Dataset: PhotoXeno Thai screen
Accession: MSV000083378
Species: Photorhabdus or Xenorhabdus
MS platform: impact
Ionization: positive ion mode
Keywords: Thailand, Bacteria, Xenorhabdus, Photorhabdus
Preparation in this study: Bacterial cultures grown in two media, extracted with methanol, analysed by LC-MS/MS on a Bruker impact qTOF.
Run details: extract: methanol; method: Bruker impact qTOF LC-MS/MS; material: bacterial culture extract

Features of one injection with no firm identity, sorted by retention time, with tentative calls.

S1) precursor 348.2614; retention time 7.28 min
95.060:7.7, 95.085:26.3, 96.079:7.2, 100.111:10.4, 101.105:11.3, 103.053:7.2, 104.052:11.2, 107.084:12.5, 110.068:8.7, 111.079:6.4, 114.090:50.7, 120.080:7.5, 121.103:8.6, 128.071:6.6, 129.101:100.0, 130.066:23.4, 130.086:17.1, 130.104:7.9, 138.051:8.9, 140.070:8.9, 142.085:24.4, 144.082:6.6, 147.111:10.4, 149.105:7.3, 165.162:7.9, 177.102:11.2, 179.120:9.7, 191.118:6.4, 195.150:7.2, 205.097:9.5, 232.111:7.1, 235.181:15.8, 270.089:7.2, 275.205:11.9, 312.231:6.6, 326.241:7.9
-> Low-mass fragments fit 101.105 C5H13N2+, 100.111 C6H14N+. Tentative formulas, best first: C20H34N3O2+, score 0.30. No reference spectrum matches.

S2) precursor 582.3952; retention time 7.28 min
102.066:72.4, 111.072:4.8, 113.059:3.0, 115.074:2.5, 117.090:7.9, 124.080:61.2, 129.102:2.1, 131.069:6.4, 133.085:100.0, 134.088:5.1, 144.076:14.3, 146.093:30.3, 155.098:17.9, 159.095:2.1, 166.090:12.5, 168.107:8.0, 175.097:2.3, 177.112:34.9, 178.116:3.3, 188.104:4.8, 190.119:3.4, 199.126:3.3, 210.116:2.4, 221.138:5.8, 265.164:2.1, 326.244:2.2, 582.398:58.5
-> Likely formula C31H53N5O4 ([M+Na]+, ion C31H53N5NaO4+). Class: Carboxylic acids and derivatives. This ion alone may not settle the call.
Annotated peaks: 102.066 C3H8N3O+; 117.090 C6H13O2+; 131.069 C6H11O3+; 582.398 precursor

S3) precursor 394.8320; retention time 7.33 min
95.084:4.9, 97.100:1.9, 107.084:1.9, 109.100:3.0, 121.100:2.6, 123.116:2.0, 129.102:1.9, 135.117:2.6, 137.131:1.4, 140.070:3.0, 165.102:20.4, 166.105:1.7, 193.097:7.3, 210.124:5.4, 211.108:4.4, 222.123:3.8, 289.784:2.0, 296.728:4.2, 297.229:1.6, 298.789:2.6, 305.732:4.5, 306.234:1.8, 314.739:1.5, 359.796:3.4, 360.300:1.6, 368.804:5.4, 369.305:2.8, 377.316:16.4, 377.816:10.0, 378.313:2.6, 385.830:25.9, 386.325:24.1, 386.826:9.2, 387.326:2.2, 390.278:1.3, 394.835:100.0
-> Neutral losses: H2O + NH3 to 359.796. Low-mass fragments fit 135.117 C10H15+, 97.100 C7H13+. No formula scored well. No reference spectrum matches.

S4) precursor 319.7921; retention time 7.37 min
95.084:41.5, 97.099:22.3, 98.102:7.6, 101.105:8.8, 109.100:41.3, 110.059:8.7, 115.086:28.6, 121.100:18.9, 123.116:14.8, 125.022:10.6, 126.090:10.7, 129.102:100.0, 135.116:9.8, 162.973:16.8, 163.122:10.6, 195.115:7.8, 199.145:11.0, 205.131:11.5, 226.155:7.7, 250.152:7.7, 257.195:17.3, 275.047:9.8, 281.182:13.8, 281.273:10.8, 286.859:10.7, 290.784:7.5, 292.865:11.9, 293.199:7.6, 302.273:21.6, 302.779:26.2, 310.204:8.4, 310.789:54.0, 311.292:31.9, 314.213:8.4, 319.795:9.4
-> Low-mass fragments fit 115.086 C5H11N2O+, 97.099 C7H13+. No formula scored well. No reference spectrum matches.

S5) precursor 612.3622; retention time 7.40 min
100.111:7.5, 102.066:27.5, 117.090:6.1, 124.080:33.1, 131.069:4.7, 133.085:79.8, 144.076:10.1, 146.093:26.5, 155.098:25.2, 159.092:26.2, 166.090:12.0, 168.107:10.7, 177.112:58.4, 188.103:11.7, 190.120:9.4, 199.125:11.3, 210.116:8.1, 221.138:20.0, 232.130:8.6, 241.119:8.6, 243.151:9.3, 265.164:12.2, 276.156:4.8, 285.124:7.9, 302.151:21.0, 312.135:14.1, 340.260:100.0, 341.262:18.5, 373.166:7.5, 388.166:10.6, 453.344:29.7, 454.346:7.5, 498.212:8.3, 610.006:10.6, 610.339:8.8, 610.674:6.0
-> Low-mass fragments fit 100.111 C6H14N+. Tentative formulas, best first: C32H55NO8P+, score 0.31. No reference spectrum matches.

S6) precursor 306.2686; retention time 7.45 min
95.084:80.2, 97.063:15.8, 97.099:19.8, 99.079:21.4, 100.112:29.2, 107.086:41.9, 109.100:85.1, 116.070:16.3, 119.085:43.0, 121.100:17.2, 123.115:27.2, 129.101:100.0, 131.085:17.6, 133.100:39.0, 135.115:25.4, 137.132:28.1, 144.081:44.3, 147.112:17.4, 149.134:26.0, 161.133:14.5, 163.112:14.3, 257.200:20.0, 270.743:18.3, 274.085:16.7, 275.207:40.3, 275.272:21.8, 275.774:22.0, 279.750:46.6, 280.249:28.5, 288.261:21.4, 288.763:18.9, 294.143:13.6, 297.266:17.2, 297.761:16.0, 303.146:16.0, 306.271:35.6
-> Low-mass fragments fit 100.112 C6H14N+, 97.099 C7H13+. No formula scored well. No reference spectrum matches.

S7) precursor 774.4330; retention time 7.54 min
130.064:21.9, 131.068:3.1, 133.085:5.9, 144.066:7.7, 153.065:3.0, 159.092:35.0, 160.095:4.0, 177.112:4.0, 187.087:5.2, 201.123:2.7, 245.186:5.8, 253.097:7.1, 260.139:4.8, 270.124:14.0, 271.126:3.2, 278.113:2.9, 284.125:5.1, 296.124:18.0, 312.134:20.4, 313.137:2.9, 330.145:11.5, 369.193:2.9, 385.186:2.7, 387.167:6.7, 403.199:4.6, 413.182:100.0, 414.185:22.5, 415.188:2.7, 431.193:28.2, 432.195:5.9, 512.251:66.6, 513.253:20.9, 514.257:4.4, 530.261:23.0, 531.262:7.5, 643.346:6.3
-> Likely formula C38H59N7O10 ([M+H]+, ion C38H60N7O10+).
Annotated peaks: 130.064 C9H8N+; 144.066 C6H10NO3+; 159.092 C10H11N2+; 187.087 C11H11N2O+

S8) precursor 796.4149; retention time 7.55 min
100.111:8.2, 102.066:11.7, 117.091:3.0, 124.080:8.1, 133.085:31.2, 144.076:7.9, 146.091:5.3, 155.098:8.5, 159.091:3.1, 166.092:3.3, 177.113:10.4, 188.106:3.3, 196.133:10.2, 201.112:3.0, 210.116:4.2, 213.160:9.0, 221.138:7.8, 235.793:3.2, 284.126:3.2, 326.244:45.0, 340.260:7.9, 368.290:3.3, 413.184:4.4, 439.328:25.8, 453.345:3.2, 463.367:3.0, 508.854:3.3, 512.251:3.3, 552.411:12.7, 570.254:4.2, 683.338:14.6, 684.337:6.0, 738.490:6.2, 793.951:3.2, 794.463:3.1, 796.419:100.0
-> Likely formula C38H59N7O10 ([M+Na]+, ion C38H59N7NaO10+). This ion alone may not settle the call.
Annotated peaks: 100.111 C6H14N+; 102.066 C3H8N3O+; 117.091 C6H13O2+; 146.091 C5H12N3O2+; 159.091 C10H11N2+; 196.133 C11H18NO2+; 210.116 C5H16N5O4+; 796.419 precursor

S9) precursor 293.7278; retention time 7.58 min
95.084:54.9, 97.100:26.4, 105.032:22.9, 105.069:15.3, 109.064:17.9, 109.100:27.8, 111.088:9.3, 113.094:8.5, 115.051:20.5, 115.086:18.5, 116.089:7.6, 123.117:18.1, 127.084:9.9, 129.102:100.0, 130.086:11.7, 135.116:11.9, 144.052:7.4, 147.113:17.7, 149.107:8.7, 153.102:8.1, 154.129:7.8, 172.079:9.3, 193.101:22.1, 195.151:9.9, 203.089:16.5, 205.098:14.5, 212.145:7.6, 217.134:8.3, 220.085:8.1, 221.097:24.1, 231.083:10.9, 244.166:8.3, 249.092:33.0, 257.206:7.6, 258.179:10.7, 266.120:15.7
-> No formula scored well. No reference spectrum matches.

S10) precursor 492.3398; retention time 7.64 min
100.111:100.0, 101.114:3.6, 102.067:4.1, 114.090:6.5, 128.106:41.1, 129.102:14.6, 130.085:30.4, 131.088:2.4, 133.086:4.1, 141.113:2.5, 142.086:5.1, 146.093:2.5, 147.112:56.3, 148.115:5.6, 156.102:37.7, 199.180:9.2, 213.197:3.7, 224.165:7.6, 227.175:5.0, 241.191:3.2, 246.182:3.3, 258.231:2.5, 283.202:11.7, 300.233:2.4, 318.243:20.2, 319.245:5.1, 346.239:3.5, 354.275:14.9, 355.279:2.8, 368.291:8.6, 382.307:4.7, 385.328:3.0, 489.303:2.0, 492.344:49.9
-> Low-mass fragments fit 100.111 C6H14N+. Tentative formulas, best first: C27H46N3O5+, score 0.14. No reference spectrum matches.

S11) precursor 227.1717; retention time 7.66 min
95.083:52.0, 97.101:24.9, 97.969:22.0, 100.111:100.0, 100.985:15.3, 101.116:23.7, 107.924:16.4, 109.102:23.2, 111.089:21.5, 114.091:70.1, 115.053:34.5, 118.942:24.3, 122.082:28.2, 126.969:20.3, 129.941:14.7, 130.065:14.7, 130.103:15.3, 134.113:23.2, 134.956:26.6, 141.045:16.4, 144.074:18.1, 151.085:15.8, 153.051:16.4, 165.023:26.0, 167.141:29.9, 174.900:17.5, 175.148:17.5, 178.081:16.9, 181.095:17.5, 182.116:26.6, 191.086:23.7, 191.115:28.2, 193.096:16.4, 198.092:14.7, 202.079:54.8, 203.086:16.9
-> Possibly a dimer of the ion at 114.091. Neutral losses: C2H7N to 182.116. Low-mass fragments fit 100.111 C6H14N+. No formula scored well. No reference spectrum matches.

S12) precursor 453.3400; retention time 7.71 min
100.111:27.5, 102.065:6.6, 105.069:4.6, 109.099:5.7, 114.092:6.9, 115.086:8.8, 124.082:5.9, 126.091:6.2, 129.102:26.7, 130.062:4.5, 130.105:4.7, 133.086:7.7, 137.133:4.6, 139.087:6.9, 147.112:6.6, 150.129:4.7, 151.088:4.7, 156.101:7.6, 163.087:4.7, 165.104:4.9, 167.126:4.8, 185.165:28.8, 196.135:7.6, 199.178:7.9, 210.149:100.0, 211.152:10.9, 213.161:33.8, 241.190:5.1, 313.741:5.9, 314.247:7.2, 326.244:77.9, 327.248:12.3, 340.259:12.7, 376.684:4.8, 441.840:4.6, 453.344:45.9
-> Ion formula probably C24H45N4O4+.
Annotated peaks: 100.111 C6H14N+; 102.065 C3H8N3O+; 105.069 C8H9+; 109.099 C8H13+; 114.092 C6H12NO+; 115.086 C5H11N2O+; 126.091 C7H12NO+; 129.102 C6H13N2O+; 137.133 C10H17+; 139.087 C7H11N2O+; 147.112 C6H15N2O2+; 150.129 C10H16N+; 156.101 C8H14NO2+; 163.087 C9H11N2O+; 185.165 C10H21N2O+; 199.178 C11H23N2O+; 210.149 C12H20NO2+; 213.161 C16H21+; 241.190 C13H25N2O2+; 314.247 C21H32NO+ (C3H13N3O3 lost); 453.344 precursor

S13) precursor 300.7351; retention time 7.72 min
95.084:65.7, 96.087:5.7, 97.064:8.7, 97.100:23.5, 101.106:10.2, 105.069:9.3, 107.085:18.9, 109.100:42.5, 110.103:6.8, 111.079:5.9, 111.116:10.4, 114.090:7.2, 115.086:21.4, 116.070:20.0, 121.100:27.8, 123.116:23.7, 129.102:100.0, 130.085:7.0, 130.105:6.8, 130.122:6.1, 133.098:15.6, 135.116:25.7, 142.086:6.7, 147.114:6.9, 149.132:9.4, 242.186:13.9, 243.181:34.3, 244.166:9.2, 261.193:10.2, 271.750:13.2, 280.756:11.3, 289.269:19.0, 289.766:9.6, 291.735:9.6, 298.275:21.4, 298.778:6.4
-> Low-mass fragments fit 97.100 C7H13+. No formula scored well. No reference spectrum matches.

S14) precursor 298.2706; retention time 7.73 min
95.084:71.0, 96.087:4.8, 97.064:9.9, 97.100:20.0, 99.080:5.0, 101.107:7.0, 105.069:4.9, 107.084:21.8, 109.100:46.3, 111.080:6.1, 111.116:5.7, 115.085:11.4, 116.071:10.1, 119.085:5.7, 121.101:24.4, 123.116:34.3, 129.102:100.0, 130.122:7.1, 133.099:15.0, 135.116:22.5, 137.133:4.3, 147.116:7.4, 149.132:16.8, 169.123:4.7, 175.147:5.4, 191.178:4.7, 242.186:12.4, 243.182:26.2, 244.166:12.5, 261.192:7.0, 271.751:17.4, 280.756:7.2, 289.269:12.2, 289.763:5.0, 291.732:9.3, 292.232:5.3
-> Ion formula probably C18H36NO2+. A better scan would help confirm this.
Annotated peaks: 95.084 C7H11+; 97.064 C6H9O+; 97.100 C7H13+; 99.080 C6H11O+ (C12H25NO lost); 105.069 C8H9+ (C10H27NO2 lost); 107.084 C8H11+ (C10H25NO2 lost); 109.100 C8H13+ (C10H23NO2 lost); 111.080 C7H11O+ (C11H25NO lost); 111.116 C8H15+ (C10H21NO2 lost); 116.071 C5H10NO2+ (C13H26 lost); 119.085 C9H11+ (C9H25NO2 lost); 121.101 C9H13+ (C9H23NO2 lost); 123.116 C9H15+ (C9H21NO2 lost); 130.122 C7H16NO+ (C11H20O lost); 133.099 C10H13+ (C8H23NO2 lost); 135.116 C10H15+ (C8H21NO2 lost); 137.133 C10H17+ (C8H19NO2 lost); 147.116 C11H15+ (C7H21NO2 lost); 149.132 C11H17+ (C7H19NO2 lost); 169.123 C10H17O2+ (C8H19N lost)

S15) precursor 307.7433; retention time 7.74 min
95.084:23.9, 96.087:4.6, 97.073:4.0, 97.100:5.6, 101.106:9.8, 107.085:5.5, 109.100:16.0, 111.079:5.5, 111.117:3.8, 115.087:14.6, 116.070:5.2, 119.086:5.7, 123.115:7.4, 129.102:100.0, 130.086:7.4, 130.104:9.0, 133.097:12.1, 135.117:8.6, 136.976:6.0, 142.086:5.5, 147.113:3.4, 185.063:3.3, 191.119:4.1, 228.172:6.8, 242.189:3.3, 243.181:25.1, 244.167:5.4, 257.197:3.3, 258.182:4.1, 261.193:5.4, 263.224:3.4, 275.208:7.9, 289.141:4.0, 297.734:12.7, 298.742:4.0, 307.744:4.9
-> Low-mass fragments fit 101.106 C5H13N2+, 97.100 C7H13+. No formula scored well. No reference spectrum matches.

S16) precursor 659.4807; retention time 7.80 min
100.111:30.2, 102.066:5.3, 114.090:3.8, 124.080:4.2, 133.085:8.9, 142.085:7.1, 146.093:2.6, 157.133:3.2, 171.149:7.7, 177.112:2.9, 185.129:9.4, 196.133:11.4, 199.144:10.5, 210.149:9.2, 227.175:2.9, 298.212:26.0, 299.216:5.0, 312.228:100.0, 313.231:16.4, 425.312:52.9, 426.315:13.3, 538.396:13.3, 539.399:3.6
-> Likely formula C36H62N6O5 ([M+H]+, ion C36H63N6O5+).
Annotated peaks: 100.111 C6H14N+; 102.066 C3H8N3O+; 142.085 C7H12NO2+; 171.149 C9H19N2O+; 185.129 C9H17N2O2+; 196.133 C11H18NO2+; 199.144 C10H19N2O2+; 210.149 C12H20NO2+
